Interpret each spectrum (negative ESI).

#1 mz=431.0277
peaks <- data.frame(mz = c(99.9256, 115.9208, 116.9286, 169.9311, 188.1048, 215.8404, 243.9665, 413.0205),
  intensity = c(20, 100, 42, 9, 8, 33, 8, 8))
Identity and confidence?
Reads as inorganic or metal-containing ion.

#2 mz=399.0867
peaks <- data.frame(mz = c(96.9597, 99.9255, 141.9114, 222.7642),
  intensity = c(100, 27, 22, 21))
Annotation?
Reads as inorganic or metal-containing ion.

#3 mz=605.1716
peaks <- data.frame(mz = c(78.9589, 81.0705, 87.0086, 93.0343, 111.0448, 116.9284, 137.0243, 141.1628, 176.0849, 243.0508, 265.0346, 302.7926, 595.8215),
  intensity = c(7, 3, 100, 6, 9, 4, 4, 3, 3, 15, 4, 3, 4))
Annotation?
Ion formula probably C25H33O17-.
Annotated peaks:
- 87.0086 C3H3O3-
- 93.0343 C6H5O-
- 111.0448 C6H7O2-
- 137.0243 C7H5O3-
- 243.0508 C10H11O7-
- 265.0346 C12H9O7-

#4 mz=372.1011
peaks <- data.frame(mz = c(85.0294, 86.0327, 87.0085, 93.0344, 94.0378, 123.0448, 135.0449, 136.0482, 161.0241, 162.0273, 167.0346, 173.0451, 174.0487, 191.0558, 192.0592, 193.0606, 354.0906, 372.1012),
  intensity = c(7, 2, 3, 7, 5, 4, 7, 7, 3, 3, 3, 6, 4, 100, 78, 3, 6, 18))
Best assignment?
Ion C16H19O10-, likely [M-H]- of C16H20O10; structure open. Likely class: Organooxygen compounds. The selected precursor is its M+1 isotope peak.

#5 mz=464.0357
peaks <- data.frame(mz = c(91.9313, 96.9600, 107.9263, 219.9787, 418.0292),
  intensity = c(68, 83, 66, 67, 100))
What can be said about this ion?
Reads as inorganic or metal-containing ion.

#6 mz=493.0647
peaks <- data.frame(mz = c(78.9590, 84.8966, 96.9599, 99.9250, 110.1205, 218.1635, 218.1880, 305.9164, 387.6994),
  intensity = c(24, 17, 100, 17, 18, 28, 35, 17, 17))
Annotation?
Reads as inorganic or metal-containing ion.

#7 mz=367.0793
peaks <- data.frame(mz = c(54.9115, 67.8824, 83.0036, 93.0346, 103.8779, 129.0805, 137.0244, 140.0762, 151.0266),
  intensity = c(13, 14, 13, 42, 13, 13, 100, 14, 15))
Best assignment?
Tentatively Koaburaside, COc1cc(OC2OC(CO)C(O)C(O)C2O)cc(OC)c1O or a related isomer (C14H20O9, [M+Cl]-). Likely class: Organooxygen compounds. This ion alone may not settle the call.
Annotated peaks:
- 93.0346 C6H5O-
- 137.0244 C7H5O3-

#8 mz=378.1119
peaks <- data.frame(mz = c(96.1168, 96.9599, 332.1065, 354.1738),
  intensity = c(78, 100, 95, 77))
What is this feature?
Composition C15H21O11-; not identified further. The selected precursor is its M+1 isotope peak.

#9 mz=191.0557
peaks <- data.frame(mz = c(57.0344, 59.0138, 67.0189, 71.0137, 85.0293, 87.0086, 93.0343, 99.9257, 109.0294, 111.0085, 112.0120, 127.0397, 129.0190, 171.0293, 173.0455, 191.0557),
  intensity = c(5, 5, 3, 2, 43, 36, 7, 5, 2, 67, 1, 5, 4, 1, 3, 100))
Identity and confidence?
Ion formula probably C7H11O6-. This spectrum alone may not be enough to confirm it.
Annotated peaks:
- 57.0344 C3H5O-
- 59.0138 C2H3O2-
- 67.0189 C4H3O-
- 85.0293 C4H5O2-
- 87.0086 C3H3O3-
- 93.0343 C6H5O- (CH6O5 lost)
- 111.0085 C5H3O3- (C2H8O3 lost)
- 127.0397 C6H7O3- (CH2O2 + H2O lost)
- 129.0190 C5H5O4- (C2H6O2 lost)
- 173.0455 C7H9O5- (H2O lost)
- 191.0557 precursor

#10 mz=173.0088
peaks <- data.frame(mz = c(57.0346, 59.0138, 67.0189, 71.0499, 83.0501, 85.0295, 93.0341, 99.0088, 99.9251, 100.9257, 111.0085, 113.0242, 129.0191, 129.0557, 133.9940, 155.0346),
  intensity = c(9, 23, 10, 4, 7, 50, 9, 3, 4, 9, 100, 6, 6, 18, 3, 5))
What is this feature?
Ion formula probably C6H5O6-. This spectrum alone may not be enough to confirm it.
Annotated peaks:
- 57.0346 C3H5O-
- 59.0138 C2H3O2-
- 67.0189 C4H3O-
- 85.0295 C4H5O2- (C2O4 lost)
- 111.0085 C5H3O3- (CH2O3 lost)
- 129.0191 C5H5O4- (CO2 lost)

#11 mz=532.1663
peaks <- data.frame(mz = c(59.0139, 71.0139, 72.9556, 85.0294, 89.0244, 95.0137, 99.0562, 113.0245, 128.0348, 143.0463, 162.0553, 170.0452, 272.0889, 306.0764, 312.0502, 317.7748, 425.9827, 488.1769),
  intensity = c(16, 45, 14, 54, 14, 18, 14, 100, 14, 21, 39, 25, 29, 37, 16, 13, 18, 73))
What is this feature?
Ion formula probably C22H30NO14-.
Annotated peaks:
- 59.0139 C2H3O2-
- 71.0139 C3H3O2-
- 85.0294 C4H5O2-
- 89.0244 C3H5O3-
- 95.0137 C5H3O2-
- 113.0245 C5H5O3-
- 128.0348 C5H6NO3-
- 162.0553 C9H8NO2-
- 170.0452 C7H8NO4-
- 272.0889 C12H16O7-•
- 488.1769 C21H30NO12- (CO2 lost)

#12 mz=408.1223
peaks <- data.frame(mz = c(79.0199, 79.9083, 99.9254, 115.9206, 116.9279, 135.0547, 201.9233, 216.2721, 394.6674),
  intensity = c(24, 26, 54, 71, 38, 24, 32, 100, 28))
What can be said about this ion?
Composition C16H23O12-; not identified further. The selected precursor is its M+1 isotope peak.

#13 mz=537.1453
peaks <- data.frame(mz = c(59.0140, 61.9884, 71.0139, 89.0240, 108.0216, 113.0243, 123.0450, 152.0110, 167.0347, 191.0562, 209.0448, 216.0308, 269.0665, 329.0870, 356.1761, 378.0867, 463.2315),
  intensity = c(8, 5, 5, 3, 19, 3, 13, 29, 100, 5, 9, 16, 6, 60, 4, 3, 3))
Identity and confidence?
Tentatively COc1cc(C(=O)OC2OC(CO)C(O)C(O)C2O)ccc1OC1OC(CO)C(O)C(O)C1O or a related isomer (C20H28O14, [M+HCOO]-). Likely class: Tannins.
Candidates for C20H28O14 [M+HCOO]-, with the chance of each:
- COc1cc(C(=O)OC2OC(CO)C(O)C(O)C2O)ccc1OC1OC(CO)C(O)C(O)C1O, p=0.25
- 6-O-Vanilloylsucrose, COc1cc(C(=O)OCC2OC(OC3(CO)OC(CO)C(O)C3O)C(O)C(O)C2O)ccc1O, p=0.07
- something else, p=0.68
Annotated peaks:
- 59.0140 C2H3O2-
- 71.0139 C3H3O2-
- 108.0216 C6H4O2-•
- 123.0450 C7H7O2-
- 152.0110 C7H4O4-•
- 167.0347 C8H7O4-
- 191.0562 C7H11O6-
- 209.0448 C10H9O5-
- 269.0665 C12H13O7-
- 329.0870 C14H17O9-

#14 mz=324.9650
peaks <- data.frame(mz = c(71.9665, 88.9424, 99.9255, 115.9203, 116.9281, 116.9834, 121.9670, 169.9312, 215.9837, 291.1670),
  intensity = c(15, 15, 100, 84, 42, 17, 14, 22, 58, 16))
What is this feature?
Reads as inorganic or metal-containing ion.

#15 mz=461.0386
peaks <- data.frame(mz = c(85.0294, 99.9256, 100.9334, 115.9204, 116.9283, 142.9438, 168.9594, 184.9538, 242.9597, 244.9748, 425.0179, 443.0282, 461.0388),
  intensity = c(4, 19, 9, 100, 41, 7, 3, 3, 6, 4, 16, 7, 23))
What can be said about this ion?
Reads as inorganic or metal-containing ion.

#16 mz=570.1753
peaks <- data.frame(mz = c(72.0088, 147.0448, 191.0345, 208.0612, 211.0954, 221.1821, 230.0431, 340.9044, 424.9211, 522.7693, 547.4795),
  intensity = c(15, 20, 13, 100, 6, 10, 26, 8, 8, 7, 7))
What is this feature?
Composition C22H33O17-; not identified further. The selected precursor is its M+1 isotope peak.

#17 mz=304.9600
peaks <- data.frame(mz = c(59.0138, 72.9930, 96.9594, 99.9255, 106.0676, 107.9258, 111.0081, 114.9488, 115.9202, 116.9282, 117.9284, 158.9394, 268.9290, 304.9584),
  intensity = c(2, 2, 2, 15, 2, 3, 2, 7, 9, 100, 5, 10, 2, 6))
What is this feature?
Reads as inorganic or metal-containing ion.

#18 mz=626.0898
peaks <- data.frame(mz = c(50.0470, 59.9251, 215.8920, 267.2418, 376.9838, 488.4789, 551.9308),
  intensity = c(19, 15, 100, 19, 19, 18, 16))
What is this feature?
Reads as inorganic or metal-containing ion.

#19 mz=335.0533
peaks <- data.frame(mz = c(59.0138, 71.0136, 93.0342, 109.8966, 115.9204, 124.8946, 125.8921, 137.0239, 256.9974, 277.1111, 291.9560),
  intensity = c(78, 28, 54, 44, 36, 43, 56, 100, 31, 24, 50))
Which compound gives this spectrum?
Tentatively Benzoic acid + 1O, O-Hex, O=C(O)c1ccc(OC2OC(CO)C(O)C(O)C2O)cc1 or a related isomer (C13H16O8, [M+Cl]-).

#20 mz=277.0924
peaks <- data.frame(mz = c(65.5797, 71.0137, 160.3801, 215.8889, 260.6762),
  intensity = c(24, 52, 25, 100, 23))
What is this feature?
Composition C11H17O8-; not identified further. This ion alone may not settle the call. Some main peaks are unassigned, so the spectrum may be mixed.

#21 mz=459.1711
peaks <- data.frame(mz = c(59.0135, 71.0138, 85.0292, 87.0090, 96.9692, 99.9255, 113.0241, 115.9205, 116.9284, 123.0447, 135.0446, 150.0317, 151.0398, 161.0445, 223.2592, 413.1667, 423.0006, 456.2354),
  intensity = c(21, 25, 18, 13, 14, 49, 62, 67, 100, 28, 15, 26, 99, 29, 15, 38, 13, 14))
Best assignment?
Ion formula probably C17H31O14-.
Annotated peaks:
- 59.0135 C2H3O2-
- 71.0138 C3H3O2-
- 85.0292 C4H5O2-
- 87.0090 C3H3O3-
- 113.0241 C5H5O3-
- 123.0447 C7H7O2-
- 135.0446 C8H7O2-
- 150.0317 C8H6O3-•
- 151.0398 C8H7O3-
- 161.0445 C6H9O5-
- 413.1667 C16H29O12- (CH2O2 lost)

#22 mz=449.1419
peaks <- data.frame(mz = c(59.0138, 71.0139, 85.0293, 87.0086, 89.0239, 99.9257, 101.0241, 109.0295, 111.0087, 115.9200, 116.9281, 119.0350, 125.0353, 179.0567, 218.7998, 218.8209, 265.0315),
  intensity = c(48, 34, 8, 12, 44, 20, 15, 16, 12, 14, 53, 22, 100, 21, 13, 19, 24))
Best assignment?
Ion formula probably C17H25N2O12-.
Candidates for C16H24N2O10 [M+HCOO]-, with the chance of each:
- Cc1cn(C2CC(O)C(COC3OC(CO)C(O)C(O)C3O)O2)c(=O)[nH]c1=O, p=0.14
- Cc1cn(C2CC(OC3OC(CO)C(O)C(O)C3O)C(CO)O2)c(=O)[nH]c1=O (in silico), p=0.06
- something else, p=0.80
Annotated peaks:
- 59.0138 C2H3O2-
- 71.0139 C3H3O2-
- 85.0293 C4H5O2-
- 87.0086 C3H3O3-
- 89.0239 C3H5O3-
- 101.0241 C4H5O3-
- 109.0295 C6H5O2-
- 111.0087 C5H3O3-
- 119.0350 C4H7O4-
- 125.0353 C5H5N2O2-
- 179.0567 C6H11O6-
- 265.0315 C7H9N2O9-

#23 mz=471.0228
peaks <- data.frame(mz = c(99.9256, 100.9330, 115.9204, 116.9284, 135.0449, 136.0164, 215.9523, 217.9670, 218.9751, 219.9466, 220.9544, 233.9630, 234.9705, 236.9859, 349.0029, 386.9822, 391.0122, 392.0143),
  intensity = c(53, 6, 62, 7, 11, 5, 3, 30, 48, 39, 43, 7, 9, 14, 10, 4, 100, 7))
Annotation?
Reads as inorganic or metal-containing ion.

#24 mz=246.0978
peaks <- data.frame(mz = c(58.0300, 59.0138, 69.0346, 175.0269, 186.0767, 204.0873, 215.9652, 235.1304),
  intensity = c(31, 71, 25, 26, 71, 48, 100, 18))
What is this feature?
Ion formula probably C10H16NO6-.
Annotated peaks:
- 58.0300 C2H4NO-
- 59.0138 C2H3O2-
- 69.0346 C4H5O-
- 186.0767 C8H12NO4- (C2H4O2 lost)
- 204.0873 C8H14NO5- (C2H2O lost)

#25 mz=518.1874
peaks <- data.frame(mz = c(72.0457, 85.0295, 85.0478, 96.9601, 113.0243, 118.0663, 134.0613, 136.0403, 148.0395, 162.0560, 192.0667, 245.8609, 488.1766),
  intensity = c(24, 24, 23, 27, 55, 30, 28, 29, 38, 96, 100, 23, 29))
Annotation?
Precursor loses CH2O to 488.1766. Tentative formulas, best first: C22H32NO13- (74% of fragment height). If C22H32NO13-: main product ions: 488.1766 C21H30NO12-, 192.0667 C10H10NO3-, 162.0560 C9H8NO2-, 148.0395 C8H6NO2-, 136.0403 C7H6NO2-, 134.0613 C8H8NO-, 118.0663 C8H8N-, 113.0243 C5H5O3-, 85.0295 C4H5O2-, 72.0457 C3H6NO-.
